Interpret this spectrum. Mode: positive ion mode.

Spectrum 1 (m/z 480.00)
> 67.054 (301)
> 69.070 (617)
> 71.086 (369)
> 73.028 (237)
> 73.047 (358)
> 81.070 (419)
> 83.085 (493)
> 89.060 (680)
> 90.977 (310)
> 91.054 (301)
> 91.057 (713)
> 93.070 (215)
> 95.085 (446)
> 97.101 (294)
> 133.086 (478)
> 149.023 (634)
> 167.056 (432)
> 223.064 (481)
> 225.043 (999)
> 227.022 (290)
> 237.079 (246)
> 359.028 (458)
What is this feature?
Low-mass fragments fit 133.086 C6H13O3+, 97.101 C7H13+, 95.085 C7H11+, 93.070 C7H9+, 91.054 C7H7+, 89.060 C4H9O2+, 83.085 C6H11+, 81.070 C6H9+, 73.028 C3H5O2+, 71.086 C5H11+, 69.070 C5H9+, 67.054 C5H7+. Possible markers: 133.086 (polyethylene glycol unit), 91.054 (benzyl or tropylium), 89.060 (polyethylene glycol unit). Retention time: 20.7 min.

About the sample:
Organism listed for the study: Water
Preparation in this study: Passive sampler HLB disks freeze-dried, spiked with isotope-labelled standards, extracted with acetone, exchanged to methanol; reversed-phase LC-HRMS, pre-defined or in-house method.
Material: drinking water passive sampler extract
Method: in-house method, reversed-phase LC-HRMS
Repository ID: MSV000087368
